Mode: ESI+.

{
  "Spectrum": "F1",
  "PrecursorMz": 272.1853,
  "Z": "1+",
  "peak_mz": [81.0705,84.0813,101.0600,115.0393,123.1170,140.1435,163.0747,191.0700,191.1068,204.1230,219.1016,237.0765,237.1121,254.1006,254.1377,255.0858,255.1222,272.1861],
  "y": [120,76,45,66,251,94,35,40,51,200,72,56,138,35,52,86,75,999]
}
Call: Likely formula C14H25NO4 ([M+H]+, ion C14H26NO4+). Estimated probability 0.78. It comes off at 3.5 min.
Possible structures for C14H25NO4 [M+H]+ (probability): CC1(C)CC(OC(=O)CCCC(=O)O)CC(C)(C)N1: 0.14 | not listed: 0.86
Peaks: 81.0705: C6H9+ loss of C8H17NO4 | 84.0813: C5H10N+ loss of C9H16O4 | 101.0600: C5H9O2+ loss of C9H17NO2 | 115.0393: C5H7O3+ loss of C9H19NO | 123.1170: C9H15+ loss of C5H11NO4 | 140.1435: C9H18N+ loss of C5H8O4 | 191.1068: C12H15O2+ loss of C2H11NO2 | 204.1230: C9H18NO4+ loss of C5H8 | 272.1861: C14H26NO4+ (precursor)

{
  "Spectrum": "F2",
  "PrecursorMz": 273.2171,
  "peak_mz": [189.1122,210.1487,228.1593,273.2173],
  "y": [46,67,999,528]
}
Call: Likely formula C14H28N2O3 ([M+H]+, ion C14H29N2O3+). Estimated probability 0.89. It comes off at 3.5 min.
Possible structures for C14H28N2O3 [M+H]+ (probability): 9-[3-(dimethylamino)propylamino]-9-oxononanoic acid, CN(C)CCCNC(=O)CCCCCCCC(=O)O: 0.46 | not listed: 0.54
Peaks: 210.1487: C12H20NO2+ loss of C2H9NO | 228.1593: C12H22NO3+ loss of C2H7N | 273.2173: C14H29N2O3+ (precursor)

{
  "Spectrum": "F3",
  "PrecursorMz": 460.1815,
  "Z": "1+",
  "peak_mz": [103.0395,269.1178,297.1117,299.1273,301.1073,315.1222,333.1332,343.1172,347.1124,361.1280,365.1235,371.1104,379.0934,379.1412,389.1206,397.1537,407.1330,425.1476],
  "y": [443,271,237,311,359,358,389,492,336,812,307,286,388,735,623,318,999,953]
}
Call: Likely formula C20H26O11 ([M+NH4]+, ion C20H30NO11+). It comes off at 3.6 min.

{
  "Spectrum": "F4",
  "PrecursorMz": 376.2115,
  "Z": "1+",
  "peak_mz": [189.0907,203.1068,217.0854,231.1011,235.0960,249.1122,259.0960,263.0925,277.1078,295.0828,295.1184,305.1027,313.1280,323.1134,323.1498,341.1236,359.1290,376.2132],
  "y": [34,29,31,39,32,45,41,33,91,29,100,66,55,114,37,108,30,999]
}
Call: Unknown. It comes off at 3.6 min.

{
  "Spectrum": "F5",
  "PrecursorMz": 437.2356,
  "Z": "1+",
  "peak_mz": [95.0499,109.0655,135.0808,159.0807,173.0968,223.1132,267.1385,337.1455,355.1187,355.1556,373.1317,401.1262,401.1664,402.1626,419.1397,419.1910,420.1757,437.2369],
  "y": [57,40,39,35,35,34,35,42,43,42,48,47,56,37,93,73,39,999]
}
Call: Best ion formula, uncertain: C18H38NaO10+. This ion alone may not settle the call. It comes off at 3.9 min.

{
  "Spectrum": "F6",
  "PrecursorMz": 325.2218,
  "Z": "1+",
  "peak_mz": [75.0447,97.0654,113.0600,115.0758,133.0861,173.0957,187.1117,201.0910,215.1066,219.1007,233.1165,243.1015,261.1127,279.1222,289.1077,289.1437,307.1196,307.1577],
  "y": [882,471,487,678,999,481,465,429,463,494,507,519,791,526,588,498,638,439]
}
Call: The ion is C15H33O7+. This scan alone may not settle the call. It comes off at 4.4 min.

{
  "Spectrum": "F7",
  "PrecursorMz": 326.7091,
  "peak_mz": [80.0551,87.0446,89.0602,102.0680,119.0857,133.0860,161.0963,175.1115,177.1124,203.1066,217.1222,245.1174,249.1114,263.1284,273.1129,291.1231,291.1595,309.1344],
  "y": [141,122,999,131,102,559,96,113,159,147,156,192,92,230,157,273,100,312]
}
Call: Small ions: 119.0857 C9H11+, 89.0602 C4H9O2+, 87.0446 C4H7O2+. It comes off at 4.7 min.

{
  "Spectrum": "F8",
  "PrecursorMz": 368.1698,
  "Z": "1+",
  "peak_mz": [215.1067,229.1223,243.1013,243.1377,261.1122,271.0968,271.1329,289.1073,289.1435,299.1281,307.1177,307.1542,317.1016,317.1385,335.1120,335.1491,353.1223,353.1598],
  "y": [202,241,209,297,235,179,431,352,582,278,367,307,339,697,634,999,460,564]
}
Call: Best ion formula, uncertain: C18H26NO7+. Estimated probability 0.81. It comes off at 4.7 min.
Peaks: 215.1067: C14H15O2+ loss of C4H11NO5 | 229.1223: C15H17O2+ loss of C3H9NO5 | 243.1013: C15H15O3+ loss of C3H11NO4 | 243.1377: C16H19O2+ loss of C2H7NO5 | 261.1122: C15H17O4+ loss of C3H9NO3 | 271.0968: C16H15O4+ loss of C2H11NO3 | 271.1329: C17H19O3+ loss of CH7NO4 | 289.1073: C16H17O5+ loss of C2H9NO2 | 289.1435: C17H21O4+ loss of CH5NO3 | 307.1177: C16H19O6+ loss of C2H7NO | 307.1542: C17H23O5+ loss of CH3NO2

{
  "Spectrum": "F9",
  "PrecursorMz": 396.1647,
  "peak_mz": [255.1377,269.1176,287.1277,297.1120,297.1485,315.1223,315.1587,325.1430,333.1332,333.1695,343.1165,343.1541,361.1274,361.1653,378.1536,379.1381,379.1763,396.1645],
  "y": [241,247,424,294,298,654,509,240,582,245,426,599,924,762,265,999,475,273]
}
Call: Likely formula C19H22O8 ([M+NH4]+, ion C19H26NO8+). It comes off at 4.8 min.

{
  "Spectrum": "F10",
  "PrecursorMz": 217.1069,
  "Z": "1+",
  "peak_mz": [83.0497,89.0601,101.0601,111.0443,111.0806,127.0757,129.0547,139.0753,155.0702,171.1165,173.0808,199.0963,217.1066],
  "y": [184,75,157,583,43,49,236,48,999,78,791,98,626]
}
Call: [M+H]+ of C10H16O5; a weak lead is Lactone G (AA-DEG), O=C1CCCCC(=O)OCCOCCO1 or something close to it. Estimated probability 0.61. It comes off at 4.8 min.
Possible structures for C10H16O5 [M+H]+ (probability): Lactone G (AA-DEG), O=C1CCCCC(=O)OCCOCCO1: 0.42 | not listed: 0.58
Peaks: 83.0497: C5H7O+ loss of C5H10O4 | 89.0601: C4H9O2+ loss of C6H8O3 | 101.0601: C5H9O2+ loss of C5H8O3 | 111.0443: C6H7O2+ loss of C4H10O3 | 111.0806: C7H11O+ loss of C3H6O4 | 127.0757: C7H11O2+ loss of C3H6O3 | 129.0547: C6H9O3+ loss of C4H8O2 | 139.0753: C8H11O2+ loss of C2H6O3 | 155.0702: C8H11O3+ loss of C2H6O2 | 173.0808: C8H13O4+ loss of C2H4O | 199.0963: C10H15O4+ loss of H2O | 217.1066: C10H17O5+ (precursor)

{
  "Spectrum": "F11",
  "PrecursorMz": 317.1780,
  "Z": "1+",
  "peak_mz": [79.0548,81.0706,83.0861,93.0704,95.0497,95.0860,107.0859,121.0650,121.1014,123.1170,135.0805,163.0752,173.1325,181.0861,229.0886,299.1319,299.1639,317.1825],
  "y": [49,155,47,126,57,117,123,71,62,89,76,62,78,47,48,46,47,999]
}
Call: Small ions: 173.1325 C13H17+, 123.1170 C9H15+, 121.1014 C9H13+, 107.0859 C8H11+, 95.0860 C7H11+, 95.0497 C6H7O+, 93.0704 C7H9+, 83.0861 C6H11+, 79.0548 C6H7+. It comes off at 4.9 min.

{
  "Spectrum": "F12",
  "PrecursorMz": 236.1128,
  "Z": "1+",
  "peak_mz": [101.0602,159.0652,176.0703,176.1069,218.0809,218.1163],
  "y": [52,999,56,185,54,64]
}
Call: [M+NH4]+ of C9H14O6, probably triacetin, CC(=O)OCC(COC(C)=O)OC(C)=O. Estimated probability 0.78. It comes off at 5.0 min.
Possible structures for C9H14O6 [M+NH4]+ (probability): triacetin, CC(=O)OCC(COC(C)=O)OC(C)=O: 0.78 | 1,1-diacetyloxypropan-2-yl acetate, CC(=O)OC(C)C(OC(C)=O)OC(C)=O: 0.04 | not listed: 0.18
Peaks: 101.0602: C5H9O2+ loss of C4H9NO4 | 159.0652: C7H11O4+ loss of C2H7NO2

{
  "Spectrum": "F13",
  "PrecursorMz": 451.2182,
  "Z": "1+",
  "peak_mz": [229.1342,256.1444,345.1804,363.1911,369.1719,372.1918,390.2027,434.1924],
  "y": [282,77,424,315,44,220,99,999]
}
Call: Best ion formula, uncertain: C21H31N4O7+. Estimated probability 0.55. It comes off at 5.1 min.
Peaks: 229.1342: C14H17N2O+ | 256.1444: C15H18N3O+ loss of C6H13NO6 | 363.1911: C19H27N2O5+ loss of C2H4N2O2 | 372.1918: C20H26N3O4+ loss of CH5NO3 | 390.2027: C20H28N3O5+ loss of CH3NO2 | 434.1924: C21H28N3O7+ loss of NH3

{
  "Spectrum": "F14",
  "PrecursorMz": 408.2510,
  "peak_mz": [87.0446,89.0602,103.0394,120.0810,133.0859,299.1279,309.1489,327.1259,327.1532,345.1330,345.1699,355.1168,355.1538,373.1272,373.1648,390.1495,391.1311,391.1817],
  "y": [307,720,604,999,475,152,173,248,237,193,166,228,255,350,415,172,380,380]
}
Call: Tentative formulas, best first: C19H39NO6P+ (score 0.09, explains 46%). Small ions: 133.0859 C6H13O3+, 120.0810 C8H10N+, 103.0394 C4H7O3+, 89.0602 C4H9O2+, 87.0446 C4H7O2+. It comes off at 5.2 min.

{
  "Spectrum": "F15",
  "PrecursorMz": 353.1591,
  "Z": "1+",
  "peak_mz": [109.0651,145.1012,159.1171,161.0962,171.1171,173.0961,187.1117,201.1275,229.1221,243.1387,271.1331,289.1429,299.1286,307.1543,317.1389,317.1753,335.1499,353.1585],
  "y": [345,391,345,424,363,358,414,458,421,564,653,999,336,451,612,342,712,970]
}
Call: Likely formula C18H24O7 ([M+H]+, ion C18H25O7+). Estimated probability 0.97. It comes off at 5.4 min.
Peaks: 109.0651: C7H9O+ | 145.1012: C11H13+ | 159.1171: C12H15+ loss of C6H10O7 | 161.0962: C11H13O+ loss of C7H12O6 | 171.1171: C13H15+ loss of C5H10O7 | 173.0961: C12H13O+ loss of C6H12O6 | 187.1117: C13H15O+ loss of C5H10O6 | 201.1275: C14H17O+ loss of C4H8O6 | 229.1221: C15H17O2+ loss of C3H8O5 | 243.1387: C16H19O2+ loss of C2H6O5 | 271.1331: C17H19O3+ loss of CH6O4 | 299.1286: C18H19O4+ loss of 3 H2O | 307.1543: C17H23O5+ loss of CH2O2 | 317.1389: C18H21O5+ loss of 2 H2O | 335.1499: C18H23O6+ loss of H2O | 353.1585: C18H25O7+ (precursor)

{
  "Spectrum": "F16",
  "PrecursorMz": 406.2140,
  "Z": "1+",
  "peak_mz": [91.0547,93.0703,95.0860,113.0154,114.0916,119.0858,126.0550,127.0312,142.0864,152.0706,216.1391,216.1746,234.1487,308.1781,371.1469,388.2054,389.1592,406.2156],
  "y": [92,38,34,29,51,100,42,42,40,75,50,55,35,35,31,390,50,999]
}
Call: Likely formula C23H32ClNO3 ([M+H]+, ion C23H33ClNO3+). Estimated probability 0.88. It comes off at 5.5 min.
Possible structures for C23H32ClNO3 [M+H]+ (probability): halichlorine, CC1C=CC(O)C=C(Cl)CCOC(=O)C2=CCC3CCCC4(CCCC14)N3C2: 0.18 | not listed: 0.82
Peaks: 91.0547: C7H7+ | 93.0703: C7H9+ | 95.0860: C7H11+ | 113.0154: C6H6Cl+ | 114.0916: C6H12NO+ | 119.0858: C9H11+ | 126.0550: C6H8NO2+ | 127.0312: C7H8Cl+ | 142.0864: C7H12NO2+ | 152.0706: C8H10NO2+ | 216.1391: C14H18NO+ loss of C9H15ClO2 | 216.1746: C15H22N+ loss of C8H11ClO3 | 234.1487: C14H20NO2+ loss of C9H13ClO | 308.1781: C18H27ClNO+ loss of C5H6O2 | 388.2054: C23H31ClNO2+ loss of H2O | 406.2156: C23H33ClNO3+ (precursor)

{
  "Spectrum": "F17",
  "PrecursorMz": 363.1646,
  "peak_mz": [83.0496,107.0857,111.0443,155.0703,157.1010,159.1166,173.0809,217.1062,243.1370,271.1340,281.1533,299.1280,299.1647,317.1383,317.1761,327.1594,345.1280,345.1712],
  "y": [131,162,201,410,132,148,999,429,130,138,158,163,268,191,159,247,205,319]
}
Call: Best ion formula, uncertain: C16H27O9+. Estimated probability 0.84. It comes off at 5.6 min.
Peaks: 83.0496: C5H7O+ | 107.0857: C8H11+ | 111.0443: C6H7O2+ | 155.0703: C8H11O3+ | 157.1010: C12H13+ | 159.1166: C12H15+ | 173.0809: C8H13O4+ loss of C8H14O5

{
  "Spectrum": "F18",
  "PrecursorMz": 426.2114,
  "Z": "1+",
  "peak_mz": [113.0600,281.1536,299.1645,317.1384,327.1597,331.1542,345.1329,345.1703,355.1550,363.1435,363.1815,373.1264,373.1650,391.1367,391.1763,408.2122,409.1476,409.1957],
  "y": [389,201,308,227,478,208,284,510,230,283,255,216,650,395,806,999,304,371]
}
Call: Likely formula C21H28O8 ([M+NH4]+, ion C21H32NO8+). Estimated probability 0.85. It comes off at 5.7 min.
Peaks: 113.0600: C6H9O2+ | 281.1536: C19H21O2+ loss of C2H11NO6 | 299.1645: C19H23O3+ loss of C2H9NO5 | 317.1384: C18H21O5+ loss of C3H11NO3 | 327.1597: C20H23O4+ loss of CH9NO4 | 331.1542: C19H23O5+ loss of C2H9NO3 | 345.1329: C19H21O6+ loss of C2H11NO2 | 345.1703: C20H25O5+ loss of CH7NO3 | 355.1550: C21H23O5+ loss of H9NO3 | 363.1435: C19H23O7+ loss of C2H9NO | 363.1815: C20H27O6+ loss of CH5NO2 | 373.1650: C21H25O6+ loss of 2 H2O + NH3 | 391.1763: C21H27O7+ loss of H2O + NH3

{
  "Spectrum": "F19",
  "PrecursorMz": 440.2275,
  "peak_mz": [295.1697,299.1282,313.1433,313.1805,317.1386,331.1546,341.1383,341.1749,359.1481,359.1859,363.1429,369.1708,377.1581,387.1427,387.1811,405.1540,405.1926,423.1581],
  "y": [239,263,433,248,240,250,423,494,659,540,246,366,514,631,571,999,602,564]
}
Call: Likely formula C22H30O8 ([M+NH4]+, ion C22H34NO8+). Estimated probability 0.92. It comes off at 5.7 min.
Peaks: 295.1697: C20H23O2+ loss of C2H11NO6 | 313.1433: C19H21O4+ loss of C3H13NO4 | 313.1805: C20H25O3+ loss of C2H9NO5 | 331.1546: C19H23O5+ loss of C3H11NO3 | 341.1383: C20H21O5+ loss of C2H13NO3 | 341.1749: C21H25O4+ loss of CH9NO4 | 359.1859: C21H27O5+ loss of CH7NO3 | 369.1708: C22H25O5+ loss of H9NO3 | 387.1811: C22H27O6+ loss of 2 H2O + NH3 | 405.1926: C22H29O7+ loss of H2O + NH3

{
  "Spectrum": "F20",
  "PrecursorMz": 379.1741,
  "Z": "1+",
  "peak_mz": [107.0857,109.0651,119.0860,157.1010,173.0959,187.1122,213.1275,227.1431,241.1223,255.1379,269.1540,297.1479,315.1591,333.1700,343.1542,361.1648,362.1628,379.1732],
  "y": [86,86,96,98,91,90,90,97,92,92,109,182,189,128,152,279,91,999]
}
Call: Losses from the precursor: H2O to 361.1648, 2 H2O to 343.1542, CH2O2 to 333.1700, CH2O2 + H2O to 315.1591. Small ions: 173.0959 C12H13O+, 157.1010 C12H13+, 119.0860 C9H11+, 109.0651 C7H9O+, 107.0857 C8H11+. It comes off at 5.8 min.

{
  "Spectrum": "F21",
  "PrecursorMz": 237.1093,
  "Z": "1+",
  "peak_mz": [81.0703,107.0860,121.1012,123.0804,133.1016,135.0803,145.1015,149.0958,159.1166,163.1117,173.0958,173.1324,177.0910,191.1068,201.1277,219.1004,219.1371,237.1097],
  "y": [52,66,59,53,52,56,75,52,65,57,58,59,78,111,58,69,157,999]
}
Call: Best ion formula, uncertain: C11H18NaO4+. Estimated probability 0.55. It comes off at 6.0 min.
Peaks: 81.0703: C6H9+ loss of C5H9NaO4 | 107.0860: C8H11+ loss of C3H7NaO4 | 121.1012: C9H13+ loss of C2H5NaO4 | 123.0804: C8H11O+ loss of C3H7NaO3 | 133.1016: C10H13+ loss of CH5NaO4 | 135.0803: C9H11O+ loss of C2H7NaO3 | 145.1015: C11H13+ loss of H5NaO4 | 149.0958: C10H13O+ loss of CH5NaO3 | 163.1117: C11H15O+ loss of H3NaO3 | 177.0910: C11H13O2+ loss of H5NaO2 | 219.1004: C11H16NaO3+ loss of H2O | 237.1097: C11H18NaO4+ (precursor)

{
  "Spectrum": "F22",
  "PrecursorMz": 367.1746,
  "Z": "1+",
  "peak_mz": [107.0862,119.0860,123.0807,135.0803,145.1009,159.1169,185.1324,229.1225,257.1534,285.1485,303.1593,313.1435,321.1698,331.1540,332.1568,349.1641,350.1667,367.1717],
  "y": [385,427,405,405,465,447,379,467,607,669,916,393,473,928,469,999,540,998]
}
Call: Likely formula C19H26O7 ([M+H]+, ion C19H27O7+). Estimated probability 0.93. It comes off at 6.1 min.
Peaks: 107.0862: C8H11+ | 119.0860: C9H11+ | 123.0807: C8H11O+ | 135.0803: C9H11O+ | 145.1009: C11H13+ | 159.1169: C12H15+ | 185.1324: C14H17+ loss of C5H10O7 | 229.1225: C15H17O2+ loss of C4H10O5 | 257.1534: C17H21O2+ loss of C2H6O5 | 285.1485: C18H21O3+ loss of CH6O4 | 303.1593: C18H23O4+ loss of CH2O2 + H2O | 313.1435: C19H21O4+ loss of 3 H2O | 321.1698: C18H25O5+ loss of CH2O2 | 331.1540: C19H23O5+ loss of 2 H2O | 367.1717: C19H27O7+ (precursor)

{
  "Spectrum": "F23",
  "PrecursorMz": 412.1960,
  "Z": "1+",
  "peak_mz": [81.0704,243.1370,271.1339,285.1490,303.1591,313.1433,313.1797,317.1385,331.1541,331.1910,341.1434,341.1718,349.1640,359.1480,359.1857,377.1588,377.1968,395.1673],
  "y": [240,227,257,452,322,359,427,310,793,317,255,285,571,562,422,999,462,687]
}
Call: Likely formula C20H26O8 ([M+NH4]+, ion C20H30NO8+). Estimated probability 0.95. It comes off at 6.5 min.
Peaks: 81.0704: C6H9+ | 271.1339: C17H19O3+ loss of C3H11NO5 | 285.1490: C18H21O3+ loss of C2H9NO5 | 303.1591: C18H23O4+ loss of C2H7NO4 | 313.1433: C19H21O4+ loss of CH9NO4 | 317.1385: C18H21O5+ loss of C2H9NO3 | 331.1541: C19H23O5+ loss of CH7NO3

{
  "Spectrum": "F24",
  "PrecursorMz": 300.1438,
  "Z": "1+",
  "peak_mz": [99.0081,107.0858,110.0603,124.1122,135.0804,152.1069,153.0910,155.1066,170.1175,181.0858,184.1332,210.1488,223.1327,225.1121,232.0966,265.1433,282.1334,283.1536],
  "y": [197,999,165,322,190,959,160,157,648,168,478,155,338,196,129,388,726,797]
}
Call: Likely formula C14H21NO6 ([M+H]+, ion C14H22NO6+). Estimated probability 0.84. It comes off at 6.6 min.
Peaks: 99.0081: C4H3O3+ | 107.0858: C8H11+ loss of C6H11NO6 | 110.0603: C6H8NO+ loss of C8H14O5 | 124.1122: C8H14N+ loss of C6H8O6 | 135.0804: C9H11O+ loss of C5H11NO5 | 152.1069: C9H14NO+ loss of C5H8O5 | 153.0910: C9H13O2+ loss of C5H9NO4 | 155.1066: C9H15O2+ loss of C5H7NO4 | 170.1175: C9H16NO2+ loss of C5H6O4 | 181.0858: C10H13O3+ loss of C4H9NO3 | 184.1332: C10H18NO2+ loss of C4H4O4 | 210.1488: C12H20NO2+ loss of C2H2O4 | 223.1327: C13H19O3+ loss of CH3NO3 | 225.1121: C12H17O4+ loss of C2H5NO2 | 232.0966: C13H14NO3+ loss of CH8O3 | 282.1334: C14H20NO5+ loss of H2O

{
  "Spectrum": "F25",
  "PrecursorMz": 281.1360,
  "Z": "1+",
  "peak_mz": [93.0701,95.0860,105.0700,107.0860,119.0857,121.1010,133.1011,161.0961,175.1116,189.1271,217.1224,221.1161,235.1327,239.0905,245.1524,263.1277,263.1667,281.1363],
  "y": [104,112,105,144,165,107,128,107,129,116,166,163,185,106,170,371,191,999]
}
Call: The ion is C13H22NaO5+. This ion alone may not settle the call. Estimated probability 0.98. It comes off at 6.6 min.
Peaks: 93.0701: C7H9+ loss of C6H13NaO5 | 95.0860: C7H11+ loss of C6H11NaO5 | 105.0700: C8H9+ loss of C5H13NaO5 | 107.0860: C8H11+ loss of C5H11NaO5 | 119.0857: C9H11+ loss of C4H11NaO5 | 121.1010: C9H13+ loss of C4H9NaO5 | 133.1011: C10H13+ loss of C3H9NaO5 | 161.0961: C11H13O+ loss of C2H9NaO4 | 175.1116: C12H15O+ loss of CH7NaO4 | 189.1271: C13H17O+ loss of H5NaO4 | 221.1161: C11H18NaO3+ loss of C2H4O2 | 281.1363: C13H22NaO5+ (precursor)

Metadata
Source given for the study: environmental samples
MS platform: Q Exactive
Preparation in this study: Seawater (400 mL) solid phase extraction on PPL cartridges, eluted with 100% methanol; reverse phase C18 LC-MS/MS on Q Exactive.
Setting: reef
Depth (m): 10
Method: C18 reverse phase, Q Exactive
Material: seawater dissolved organic matter
Extract: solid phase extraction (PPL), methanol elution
Study: DOM samples from Aruba 2019
MassIVE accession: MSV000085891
